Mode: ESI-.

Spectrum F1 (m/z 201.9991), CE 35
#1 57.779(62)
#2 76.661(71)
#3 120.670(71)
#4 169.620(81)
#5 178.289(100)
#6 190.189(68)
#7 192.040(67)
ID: Likely inorganic or metal-containing ion. A better scan would help confirm this. Estimated probability 0.77. The spectrum may be mixed. RT = 0.0 min

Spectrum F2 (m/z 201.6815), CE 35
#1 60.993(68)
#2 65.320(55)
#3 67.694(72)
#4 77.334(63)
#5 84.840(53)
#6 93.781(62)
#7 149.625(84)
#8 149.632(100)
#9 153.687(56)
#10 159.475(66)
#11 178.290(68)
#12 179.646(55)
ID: Likely inorganic or metal-containing ion. A better scan would help confirm this. Estimated probability 0.78. The spectrum may be mixed. RT = 0.0 min

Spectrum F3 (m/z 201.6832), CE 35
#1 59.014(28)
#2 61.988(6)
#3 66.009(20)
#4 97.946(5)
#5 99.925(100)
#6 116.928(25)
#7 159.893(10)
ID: Likely inorganic or metal-containing ion. Estimated probability 0.80. The spectrum may be mixed. RT = 0.0 min

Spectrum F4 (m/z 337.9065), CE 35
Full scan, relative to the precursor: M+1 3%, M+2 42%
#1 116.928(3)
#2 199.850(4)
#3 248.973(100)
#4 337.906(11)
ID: Likely inorganic or metal-containing ion. Estimated probability 0.80. RT = 0.0 min

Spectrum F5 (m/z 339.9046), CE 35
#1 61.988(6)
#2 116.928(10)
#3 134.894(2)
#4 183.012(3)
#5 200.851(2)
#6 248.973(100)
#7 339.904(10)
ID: Likely inorganic or metal-containing ion. Estimated probability 0.80. RT = 0.0 min

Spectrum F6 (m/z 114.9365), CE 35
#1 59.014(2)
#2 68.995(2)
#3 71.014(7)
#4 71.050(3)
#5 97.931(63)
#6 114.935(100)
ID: No confident formula. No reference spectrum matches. The spectrum may be mixed. RT = 0.0 min

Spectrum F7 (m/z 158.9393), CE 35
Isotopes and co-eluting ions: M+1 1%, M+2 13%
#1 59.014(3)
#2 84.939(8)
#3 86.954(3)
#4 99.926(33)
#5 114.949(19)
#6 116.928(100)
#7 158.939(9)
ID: Likely inorganic or metal-containing ion. Estimated probability 0.80. RT = 0.0 min

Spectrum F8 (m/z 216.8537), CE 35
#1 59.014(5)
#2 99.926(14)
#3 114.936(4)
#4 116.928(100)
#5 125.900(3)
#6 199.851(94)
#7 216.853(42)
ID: Likely inorganic or metal-containing ion. Estimated probability 0.80. RT = 0.1 min

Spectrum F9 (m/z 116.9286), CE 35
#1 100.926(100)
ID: Likely inorganic or metal-containing ion. Estimated probability 0.80. RT = 0.1 min

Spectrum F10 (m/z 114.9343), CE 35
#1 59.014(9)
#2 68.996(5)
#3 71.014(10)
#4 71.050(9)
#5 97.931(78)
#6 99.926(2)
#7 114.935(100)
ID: No confident formula. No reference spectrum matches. The spectrum may be mixed. RT = 0.1 min

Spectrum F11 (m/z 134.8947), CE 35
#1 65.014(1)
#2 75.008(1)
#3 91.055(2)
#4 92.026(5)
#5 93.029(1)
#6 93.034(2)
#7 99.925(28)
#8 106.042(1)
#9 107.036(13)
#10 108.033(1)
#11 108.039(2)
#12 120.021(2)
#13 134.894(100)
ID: No confident formula. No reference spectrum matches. RT = 0.1 min

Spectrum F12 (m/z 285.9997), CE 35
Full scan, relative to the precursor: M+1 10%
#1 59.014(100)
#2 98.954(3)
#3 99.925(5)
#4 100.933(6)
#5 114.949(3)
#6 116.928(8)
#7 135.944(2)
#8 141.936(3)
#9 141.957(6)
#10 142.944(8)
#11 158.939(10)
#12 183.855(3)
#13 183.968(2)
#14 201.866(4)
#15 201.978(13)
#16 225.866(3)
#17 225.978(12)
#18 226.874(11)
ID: Mass differences fit C2H4O2 to 225.978. Fragments with one fitting formula: 59.014 C2H3O2-. No confident formula. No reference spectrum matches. RT = 0.1 min

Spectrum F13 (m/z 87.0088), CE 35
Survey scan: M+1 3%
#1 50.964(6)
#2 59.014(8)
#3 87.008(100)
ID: Tentative composition C3H3O3-. A better scan would help confirm this. Estimated probability 0.80. RT = 0.1 min.
Possible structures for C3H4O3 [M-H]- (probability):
3-(hydroxymethyl)oxiran-2-one, O=C1OC1CO 0.06
Glycidic acid, O=C(O)C1CO1 0.06
3-hydroxyoxetan-2-one, O=C1OCC1O (in silico) 0.05
not listed 0.83
Annotated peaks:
87.008 C3H3O3- precursor
59.014 C2H3O2- loss of CO

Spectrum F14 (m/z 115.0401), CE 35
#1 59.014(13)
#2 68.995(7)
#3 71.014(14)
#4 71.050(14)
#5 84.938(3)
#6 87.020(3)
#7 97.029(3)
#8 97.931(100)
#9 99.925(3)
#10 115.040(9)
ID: Ion formula C5H7O3-; adduct and structure open. The spectrum may be mixed. RT = 0.1 min

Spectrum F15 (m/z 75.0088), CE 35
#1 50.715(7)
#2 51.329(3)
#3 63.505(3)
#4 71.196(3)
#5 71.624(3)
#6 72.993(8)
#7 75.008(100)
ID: Ion formula C2H3O3-; adduct and structure open. A better scan would help confirm this. RT = 0.1 min

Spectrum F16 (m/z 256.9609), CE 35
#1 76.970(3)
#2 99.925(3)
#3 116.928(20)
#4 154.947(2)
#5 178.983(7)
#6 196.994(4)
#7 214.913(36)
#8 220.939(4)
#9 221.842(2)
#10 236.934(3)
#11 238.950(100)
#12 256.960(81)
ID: Likely inorganic or metal-containing ion. Estimated probability 0.80. RT = 0.1 min

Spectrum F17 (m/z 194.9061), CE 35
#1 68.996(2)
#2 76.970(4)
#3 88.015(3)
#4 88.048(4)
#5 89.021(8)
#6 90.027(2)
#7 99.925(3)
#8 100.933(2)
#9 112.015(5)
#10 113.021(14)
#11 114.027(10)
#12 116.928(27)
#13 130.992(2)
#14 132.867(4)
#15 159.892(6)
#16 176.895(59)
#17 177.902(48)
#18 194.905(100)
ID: Likely metal adduct ion. Estimated probability 0.85. RT = 0.1 min

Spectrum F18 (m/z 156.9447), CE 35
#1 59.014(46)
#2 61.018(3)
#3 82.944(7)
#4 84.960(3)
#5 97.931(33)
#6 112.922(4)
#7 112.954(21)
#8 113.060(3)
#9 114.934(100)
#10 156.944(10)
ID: Likely nickel adduct ion: NiC5H2NNa-. Estimated probability 0.86. RT = 0.1 min

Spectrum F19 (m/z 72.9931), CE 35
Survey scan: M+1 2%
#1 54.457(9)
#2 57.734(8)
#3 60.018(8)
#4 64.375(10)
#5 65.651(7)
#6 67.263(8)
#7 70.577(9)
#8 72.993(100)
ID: Ion formula C2HO3-; adduct and structure open. A better scan would help confirm this. RT = 0.1 min

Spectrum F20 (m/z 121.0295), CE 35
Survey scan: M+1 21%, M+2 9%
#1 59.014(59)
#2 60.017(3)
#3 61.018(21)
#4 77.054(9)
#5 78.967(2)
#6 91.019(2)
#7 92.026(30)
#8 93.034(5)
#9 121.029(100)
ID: Likely formula C7H6O2 ([M-H]-, ion C7H5O2-). RT = 0.1 min

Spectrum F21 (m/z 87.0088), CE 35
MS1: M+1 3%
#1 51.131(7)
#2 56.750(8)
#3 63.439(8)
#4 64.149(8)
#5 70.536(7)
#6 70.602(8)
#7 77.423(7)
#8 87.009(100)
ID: Tentative composition C3H3O3-. A better scan would help confirm this. RT = 0.2 min

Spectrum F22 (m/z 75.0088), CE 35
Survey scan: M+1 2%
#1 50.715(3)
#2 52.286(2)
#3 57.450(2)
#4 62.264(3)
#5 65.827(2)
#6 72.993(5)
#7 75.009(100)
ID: Ion formula C2H3O3-; adduct and structure open. A better scan would help confirm this. RT = 0.2 min

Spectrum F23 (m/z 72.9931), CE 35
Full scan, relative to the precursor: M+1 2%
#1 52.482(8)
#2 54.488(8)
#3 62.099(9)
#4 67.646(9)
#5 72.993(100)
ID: Ion formula C2HO3-; adduct and structure open. A better scan would help confirm this. RT = 0.2 min

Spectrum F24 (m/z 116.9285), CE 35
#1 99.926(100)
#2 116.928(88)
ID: Likely inorganic or metal-containing ion. A better scan would help confirm this. Estimated probability 0.78. RT = 0.2 min

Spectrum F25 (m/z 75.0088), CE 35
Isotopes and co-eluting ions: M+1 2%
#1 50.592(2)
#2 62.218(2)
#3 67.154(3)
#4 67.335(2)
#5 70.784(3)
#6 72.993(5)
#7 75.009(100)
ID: Ion formula C2H3O3-; adduct and structure open. A better scan would help confirm this. RT = 0.3 min

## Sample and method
Organism: Homo sapiens
MS platform: Thermo Orbitrap Fusion Lumos Tribrid
This injection: material: pre-infusion CD19 CAR-T cells; method: HILIC negative mode; clinical group: leukemia; outcome: Short term responders; sample source: CAR-T cells
Data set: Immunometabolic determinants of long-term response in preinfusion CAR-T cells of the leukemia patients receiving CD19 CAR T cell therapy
